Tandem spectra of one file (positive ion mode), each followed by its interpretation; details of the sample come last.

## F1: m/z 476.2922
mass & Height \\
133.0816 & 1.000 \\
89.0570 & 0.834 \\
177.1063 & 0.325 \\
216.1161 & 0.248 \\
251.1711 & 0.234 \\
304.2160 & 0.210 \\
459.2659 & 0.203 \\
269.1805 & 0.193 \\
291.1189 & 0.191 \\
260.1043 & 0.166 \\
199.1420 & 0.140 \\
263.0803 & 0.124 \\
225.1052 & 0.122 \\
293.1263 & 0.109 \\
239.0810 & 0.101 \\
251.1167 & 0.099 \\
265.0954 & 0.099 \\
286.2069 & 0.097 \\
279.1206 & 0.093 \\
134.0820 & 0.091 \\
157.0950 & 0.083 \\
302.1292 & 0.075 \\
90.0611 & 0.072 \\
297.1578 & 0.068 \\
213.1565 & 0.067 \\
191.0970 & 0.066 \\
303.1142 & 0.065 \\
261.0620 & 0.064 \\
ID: Losses from the precursor: NH3 to 459.2659. Retention time: 185 s.

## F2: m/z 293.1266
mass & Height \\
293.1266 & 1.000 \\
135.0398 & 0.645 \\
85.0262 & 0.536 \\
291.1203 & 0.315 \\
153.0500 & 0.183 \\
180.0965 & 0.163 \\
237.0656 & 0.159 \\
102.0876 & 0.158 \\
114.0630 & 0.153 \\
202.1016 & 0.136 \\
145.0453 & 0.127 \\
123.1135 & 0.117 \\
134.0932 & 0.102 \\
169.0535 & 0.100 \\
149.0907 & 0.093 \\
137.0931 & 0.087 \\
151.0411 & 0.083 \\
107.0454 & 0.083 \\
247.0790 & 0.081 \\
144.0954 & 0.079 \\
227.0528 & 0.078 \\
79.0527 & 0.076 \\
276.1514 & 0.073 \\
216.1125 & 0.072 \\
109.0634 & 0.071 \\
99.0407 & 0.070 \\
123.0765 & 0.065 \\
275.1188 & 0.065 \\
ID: Losses from the precursor: C4H8 to 237.0656. Fragments with one fitting formula: 149.0907 C5H13N2O3+. Retention time: 186 s.

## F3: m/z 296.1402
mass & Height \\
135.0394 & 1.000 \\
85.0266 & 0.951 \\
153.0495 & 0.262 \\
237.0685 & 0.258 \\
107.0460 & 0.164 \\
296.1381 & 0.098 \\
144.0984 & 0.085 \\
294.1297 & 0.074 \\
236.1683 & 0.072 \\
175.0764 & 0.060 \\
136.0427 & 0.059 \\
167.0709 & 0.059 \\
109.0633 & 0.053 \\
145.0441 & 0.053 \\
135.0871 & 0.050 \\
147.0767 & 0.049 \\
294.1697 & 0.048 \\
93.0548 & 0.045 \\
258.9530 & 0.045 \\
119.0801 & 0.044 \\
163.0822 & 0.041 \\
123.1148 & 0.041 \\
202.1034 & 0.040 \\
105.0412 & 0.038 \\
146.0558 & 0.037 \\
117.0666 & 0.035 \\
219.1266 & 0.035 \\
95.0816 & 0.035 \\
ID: Best ion formula, uncertain: C17H18N3O2+. Much of the strong signal is not assigned to this ion. Retention time: 189 s.

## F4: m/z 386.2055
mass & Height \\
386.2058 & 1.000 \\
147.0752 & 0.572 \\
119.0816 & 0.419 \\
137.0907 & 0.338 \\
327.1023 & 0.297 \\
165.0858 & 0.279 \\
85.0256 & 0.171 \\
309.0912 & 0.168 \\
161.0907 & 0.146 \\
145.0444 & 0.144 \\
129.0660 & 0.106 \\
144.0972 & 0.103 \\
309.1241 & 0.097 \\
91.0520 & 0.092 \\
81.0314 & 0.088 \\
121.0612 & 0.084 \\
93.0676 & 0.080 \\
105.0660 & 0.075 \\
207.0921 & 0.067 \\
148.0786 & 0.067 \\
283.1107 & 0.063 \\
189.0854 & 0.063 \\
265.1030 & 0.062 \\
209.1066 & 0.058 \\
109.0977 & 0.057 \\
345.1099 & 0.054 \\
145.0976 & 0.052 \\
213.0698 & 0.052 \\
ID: Fragments with one fitting formula: 161.0907 C6H13N2O3+, 147.0752 C5H11N2O3+. Retention time: 191 s.

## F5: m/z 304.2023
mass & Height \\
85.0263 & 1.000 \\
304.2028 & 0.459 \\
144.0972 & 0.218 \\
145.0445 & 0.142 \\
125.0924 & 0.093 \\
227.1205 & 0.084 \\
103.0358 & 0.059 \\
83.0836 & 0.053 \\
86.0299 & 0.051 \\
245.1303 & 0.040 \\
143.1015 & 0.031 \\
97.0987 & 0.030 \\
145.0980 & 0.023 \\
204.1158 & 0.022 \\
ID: Tentative formulas, best first: C17H26N3O2+, score 0.09. Retention time: 194 s.

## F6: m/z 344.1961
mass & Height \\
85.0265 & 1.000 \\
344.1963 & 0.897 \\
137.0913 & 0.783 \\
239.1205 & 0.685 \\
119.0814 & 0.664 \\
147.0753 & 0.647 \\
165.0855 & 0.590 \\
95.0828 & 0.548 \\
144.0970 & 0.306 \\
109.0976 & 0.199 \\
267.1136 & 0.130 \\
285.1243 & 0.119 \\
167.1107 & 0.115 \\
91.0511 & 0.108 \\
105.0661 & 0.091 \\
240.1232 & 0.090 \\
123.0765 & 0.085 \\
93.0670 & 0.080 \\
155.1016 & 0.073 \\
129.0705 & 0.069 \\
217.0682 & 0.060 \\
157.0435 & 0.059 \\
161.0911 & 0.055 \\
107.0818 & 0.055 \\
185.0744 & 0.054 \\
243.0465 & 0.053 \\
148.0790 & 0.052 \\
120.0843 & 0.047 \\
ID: Losses from the precursor: C3H9N to 285.1243. Fragments with one fitting formula: 147.0753 C5H11N2O3+. Retention time: 195 s.

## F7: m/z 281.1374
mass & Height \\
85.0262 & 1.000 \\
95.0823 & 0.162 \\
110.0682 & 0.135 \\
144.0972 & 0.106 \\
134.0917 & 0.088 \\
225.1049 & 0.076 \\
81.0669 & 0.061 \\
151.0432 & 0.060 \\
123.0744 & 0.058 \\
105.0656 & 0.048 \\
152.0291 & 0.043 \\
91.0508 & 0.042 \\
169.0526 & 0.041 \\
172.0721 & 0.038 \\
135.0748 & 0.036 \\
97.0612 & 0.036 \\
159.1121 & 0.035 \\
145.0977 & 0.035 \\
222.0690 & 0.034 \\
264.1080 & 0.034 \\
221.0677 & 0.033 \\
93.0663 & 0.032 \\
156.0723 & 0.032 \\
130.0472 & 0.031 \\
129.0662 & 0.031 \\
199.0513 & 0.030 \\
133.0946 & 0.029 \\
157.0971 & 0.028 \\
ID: Best ion formula, uncertain: C15H21O5+. Much of the strong signal is not assigned to this ion. Retention time: 196 s.

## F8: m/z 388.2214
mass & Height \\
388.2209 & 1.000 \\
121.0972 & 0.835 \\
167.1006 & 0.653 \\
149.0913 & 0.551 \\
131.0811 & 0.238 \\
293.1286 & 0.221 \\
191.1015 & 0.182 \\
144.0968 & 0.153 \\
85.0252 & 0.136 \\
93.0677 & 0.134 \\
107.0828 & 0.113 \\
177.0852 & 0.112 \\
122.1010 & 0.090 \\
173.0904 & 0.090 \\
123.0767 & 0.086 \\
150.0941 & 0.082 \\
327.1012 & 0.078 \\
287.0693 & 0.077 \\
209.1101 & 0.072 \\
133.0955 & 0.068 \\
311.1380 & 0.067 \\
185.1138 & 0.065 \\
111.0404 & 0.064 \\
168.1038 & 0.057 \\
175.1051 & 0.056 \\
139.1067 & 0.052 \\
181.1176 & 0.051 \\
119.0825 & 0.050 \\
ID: Fragments with one fitting formula: 133.0955 C5H13N2O2+. Retention time: 200 s.

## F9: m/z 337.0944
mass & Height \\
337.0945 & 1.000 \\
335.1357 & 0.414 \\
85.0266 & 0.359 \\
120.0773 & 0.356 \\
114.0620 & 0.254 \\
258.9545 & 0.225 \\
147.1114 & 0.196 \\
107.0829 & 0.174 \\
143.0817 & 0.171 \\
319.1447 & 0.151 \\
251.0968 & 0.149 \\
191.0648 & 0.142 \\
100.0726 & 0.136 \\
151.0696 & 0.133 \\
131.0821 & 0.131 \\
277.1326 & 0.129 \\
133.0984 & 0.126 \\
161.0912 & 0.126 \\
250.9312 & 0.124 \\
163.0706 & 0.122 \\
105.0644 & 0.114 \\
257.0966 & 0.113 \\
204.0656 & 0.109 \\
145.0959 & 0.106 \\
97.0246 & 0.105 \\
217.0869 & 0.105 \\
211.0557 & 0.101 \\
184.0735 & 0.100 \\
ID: Fragments with one fitting formula: 145.0959 C6H13N2O2+, 105.0644 C3H9N2O2+. Retention time: 204 s.

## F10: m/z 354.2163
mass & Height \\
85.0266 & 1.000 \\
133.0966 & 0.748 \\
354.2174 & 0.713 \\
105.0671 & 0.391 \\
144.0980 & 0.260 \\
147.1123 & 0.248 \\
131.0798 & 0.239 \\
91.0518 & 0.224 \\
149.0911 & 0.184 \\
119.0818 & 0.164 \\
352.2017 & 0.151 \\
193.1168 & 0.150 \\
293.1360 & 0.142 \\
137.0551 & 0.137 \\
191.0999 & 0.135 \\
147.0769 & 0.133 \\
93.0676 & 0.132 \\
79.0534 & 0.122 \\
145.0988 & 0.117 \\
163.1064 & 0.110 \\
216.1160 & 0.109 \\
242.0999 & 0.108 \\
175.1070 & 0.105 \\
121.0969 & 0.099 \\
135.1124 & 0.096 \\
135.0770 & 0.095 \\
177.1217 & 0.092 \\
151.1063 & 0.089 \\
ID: Fragments with one fitting formula: 163.1064 C6H15N2O3+, 151.1063 C5H15N2O3+, 131.0798 C5H11N2O2+. Retention time: 207 s.

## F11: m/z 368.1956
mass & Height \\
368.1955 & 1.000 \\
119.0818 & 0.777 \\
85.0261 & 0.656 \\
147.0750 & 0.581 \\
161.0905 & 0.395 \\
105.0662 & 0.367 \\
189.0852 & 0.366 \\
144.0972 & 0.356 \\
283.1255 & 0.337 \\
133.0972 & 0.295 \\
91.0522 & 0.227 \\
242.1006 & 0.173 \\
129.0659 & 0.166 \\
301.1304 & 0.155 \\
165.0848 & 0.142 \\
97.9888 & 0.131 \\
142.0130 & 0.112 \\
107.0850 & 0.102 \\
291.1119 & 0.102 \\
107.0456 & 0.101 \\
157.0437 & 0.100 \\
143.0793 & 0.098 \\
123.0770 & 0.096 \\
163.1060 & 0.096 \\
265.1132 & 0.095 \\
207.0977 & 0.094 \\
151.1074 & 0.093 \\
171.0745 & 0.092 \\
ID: Fragments with one fitting formula: 163.1060 C6H15N2O3+, 161.0905 C6H13N2O3+, 147.0750 C5H11N2O3+, 142.0130 C5H4NO4+. Retention time: 209 s.

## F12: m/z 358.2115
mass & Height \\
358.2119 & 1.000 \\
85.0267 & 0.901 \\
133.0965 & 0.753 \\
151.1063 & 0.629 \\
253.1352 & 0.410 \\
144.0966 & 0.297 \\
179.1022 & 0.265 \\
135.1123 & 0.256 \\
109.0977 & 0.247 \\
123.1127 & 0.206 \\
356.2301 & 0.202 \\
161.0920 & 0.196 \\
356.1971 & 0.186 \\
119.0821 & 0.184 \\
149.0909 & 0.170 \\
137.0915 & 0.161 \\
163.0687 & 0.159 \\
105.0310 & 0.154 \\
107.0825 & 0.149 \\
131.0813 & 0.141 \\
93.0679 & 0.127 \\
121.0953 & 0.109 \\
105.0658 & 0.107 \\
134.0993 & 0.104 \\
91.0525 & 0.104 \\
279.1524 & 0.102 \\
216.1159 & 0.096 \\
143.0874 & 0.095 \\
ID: Fragments with one fitting formula: 151.1063 C5H15N2O3+, 149.0909 C5H13N2O3+. Retention time: 209 s.

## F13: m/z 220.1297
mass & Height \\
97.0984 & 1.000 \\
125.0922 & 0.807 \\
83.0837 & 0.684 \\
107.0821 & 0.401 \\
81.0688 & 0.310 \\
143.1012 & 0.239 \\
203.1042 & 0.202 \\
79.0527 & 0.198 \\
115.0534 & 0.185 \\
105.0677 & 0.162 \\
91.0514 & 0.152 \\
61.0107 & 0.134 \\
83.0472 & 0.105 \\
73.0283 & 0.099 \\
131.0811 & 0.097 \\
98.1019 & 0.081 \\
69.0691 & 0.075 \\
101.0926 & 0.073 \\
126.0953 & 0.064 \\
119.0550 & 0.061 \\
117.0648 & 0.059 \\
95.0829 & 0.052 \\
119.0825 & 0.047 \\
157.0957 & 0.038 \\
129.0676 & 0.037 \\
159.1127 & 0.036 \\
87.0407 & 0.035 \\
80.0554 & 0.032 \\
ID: Losses from the precursor: NH3 to 203.1042. Fragments with one fitting formula: 73.0283 C3H5O2+, 69.0691 C5H9+. Retention time: 213 s.

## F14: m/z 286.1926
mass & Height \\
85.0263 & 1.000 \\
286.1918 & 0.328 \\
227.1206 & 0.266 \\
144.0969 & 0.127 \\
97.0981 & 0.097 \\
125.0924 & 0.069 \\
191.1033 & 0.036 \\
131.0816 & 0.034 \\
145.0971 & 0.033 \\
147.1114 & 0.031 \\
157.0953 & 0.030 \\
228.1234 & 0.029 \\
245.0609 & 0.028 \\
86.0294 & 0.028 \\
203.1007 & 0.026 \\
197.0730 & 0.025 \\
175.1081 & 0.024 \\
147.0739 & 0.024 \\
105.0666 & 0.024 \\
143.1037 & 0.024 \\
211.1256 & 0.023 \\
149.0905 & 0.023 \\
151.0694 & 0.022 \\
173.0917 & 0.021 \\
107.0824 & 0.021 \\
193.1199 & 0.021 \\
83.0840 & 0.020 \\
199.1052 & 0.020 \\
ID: Tentative formulas, best first: C17H24N3O+, score 0.22. Losses from the precursor: C3H9N to 227.1206. Retention time: 215 s.

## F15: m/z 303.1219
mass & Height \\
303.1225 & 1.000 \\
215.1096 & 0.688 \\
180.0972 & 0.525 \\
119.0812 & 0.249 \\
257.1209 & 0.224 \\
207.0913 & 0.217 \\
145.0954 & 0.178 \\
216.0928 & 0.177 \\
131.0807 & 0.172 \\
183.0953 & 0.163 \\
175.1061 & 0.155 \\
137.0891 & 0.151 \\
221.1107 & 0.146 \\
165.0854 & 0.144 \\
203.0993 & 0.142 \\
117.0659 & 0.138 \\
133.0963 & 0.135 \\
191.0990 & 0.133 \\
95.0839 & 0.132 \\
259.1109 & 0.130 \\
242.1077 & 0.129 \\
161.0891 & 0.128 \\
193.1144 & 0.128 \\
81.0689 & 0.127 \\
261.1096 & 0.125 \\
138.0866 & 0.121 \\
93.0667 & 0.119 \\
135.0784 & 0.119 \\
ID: Losses from the precursor: C2H2O to 261.1096. Fragments with one fitting formula: 145.0954 C6H13N2O2+. Retention time: 216 s.

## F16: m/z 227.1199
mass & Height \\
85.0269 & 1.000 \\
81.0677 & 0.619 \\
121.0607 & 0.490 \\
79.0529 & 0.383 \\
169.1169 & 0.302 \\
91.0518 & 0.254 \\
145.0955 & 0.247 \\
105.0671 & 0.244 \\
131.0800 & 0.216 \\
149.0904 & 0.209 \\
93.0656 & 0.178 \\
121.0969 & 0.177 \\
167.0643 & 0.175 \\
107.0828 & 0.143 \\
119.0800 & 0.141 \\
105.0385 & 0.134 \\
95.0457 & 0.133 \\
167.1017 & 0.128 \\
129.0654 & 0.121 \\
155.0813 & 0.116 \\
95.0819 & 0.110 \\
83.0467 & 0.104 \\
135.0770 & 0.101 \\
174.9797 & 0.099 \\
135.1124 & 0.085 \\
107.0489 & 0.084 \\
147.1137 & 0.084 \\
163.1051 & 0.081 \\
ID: Fragments with one fitting formula: 149.0904 C5H13N2O3+, 119.0800 C4H11N2O2+. Retention time: 220 s.

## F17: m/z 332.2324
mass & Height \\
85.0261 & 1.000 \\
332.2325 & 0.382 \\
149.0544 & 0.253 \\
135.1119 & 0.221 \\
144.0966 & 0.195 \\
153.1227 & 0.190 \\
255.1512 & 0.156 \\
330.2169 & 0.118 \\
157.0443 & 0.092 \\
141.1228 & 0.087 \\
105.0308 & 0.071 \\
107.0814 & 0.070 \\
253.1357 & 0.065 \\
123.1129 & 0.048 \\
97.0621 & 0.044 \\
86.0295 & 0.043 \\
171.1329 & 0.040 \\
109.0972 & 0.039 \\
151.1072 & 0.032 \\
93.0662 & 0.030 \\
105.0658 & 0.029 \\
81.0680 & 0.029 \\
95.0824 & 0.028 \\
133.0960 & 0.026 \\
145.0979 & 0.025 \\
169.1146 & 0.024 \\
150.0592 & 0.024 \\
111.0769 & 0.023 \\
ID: Tentative formulas, best first: C19H30N3O2+, score 0.12. Retention time: 221 s.

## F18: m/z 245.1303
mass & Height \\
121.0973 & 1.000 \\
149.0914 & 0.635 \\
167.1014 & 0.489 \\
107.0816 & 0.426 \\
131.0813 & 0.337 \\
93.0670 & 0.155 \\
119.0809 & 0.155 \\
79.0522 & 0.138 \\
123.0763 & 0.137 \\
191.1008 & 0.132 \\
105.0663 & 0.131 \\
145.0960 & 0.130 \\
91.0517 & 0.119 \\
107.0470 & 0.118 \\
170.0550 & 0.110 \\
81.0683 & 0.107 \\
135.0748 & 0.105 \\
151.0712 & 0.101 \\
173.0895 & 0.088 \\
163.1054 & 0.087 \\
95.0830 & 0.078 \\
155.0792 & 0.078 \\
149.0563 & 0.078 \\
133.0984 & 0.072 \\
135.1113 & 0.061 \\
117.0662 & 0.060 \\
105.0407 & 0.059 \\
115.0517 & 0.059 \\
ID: Fragments with one fitting formula: 145.0960 C6H13N2O2+, 135.1113 C5H15N2O2+. Retention time: 222 s.

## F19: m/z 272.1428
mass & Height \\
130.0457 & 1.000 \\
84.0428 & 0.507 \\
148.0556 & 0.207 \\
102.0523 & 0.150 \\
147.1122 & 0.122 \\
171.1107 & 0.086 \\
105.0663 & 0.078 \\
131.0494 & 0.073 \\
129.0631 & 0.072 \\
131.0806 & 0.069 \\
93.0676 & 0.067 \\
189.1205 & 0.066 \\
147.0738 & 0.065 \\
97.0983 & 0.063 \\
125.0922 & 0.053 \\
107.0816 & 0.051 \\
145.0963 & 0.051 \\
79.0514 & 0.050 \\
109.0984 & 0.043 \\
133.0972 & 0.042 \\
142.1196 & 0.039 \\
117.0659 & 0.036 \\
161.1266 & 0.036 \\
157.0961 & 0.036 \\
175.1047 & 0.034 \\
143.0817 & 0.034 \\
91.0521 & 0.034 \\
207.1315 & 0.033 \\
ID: Tentative formulas, best first: C12H22N3O2S+, score 0.16. Retention time: 228 s.

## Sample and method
Organism or sample type: Homo sapiens
Mass spectrometer: impact
Study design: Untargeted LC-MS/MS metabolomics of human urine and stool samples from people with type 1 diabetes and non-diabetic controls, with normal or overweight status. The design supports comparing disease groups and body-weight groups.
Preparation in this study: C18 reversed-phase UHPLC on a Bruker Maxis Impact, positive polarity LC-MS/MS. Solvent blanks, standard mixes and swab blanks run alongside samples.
Sample metadata: material: Urine; clinical group: non-type 1 diabetes; method: C18 RP-UHPLC, positive mode, Bruker Maxis Impact
Title: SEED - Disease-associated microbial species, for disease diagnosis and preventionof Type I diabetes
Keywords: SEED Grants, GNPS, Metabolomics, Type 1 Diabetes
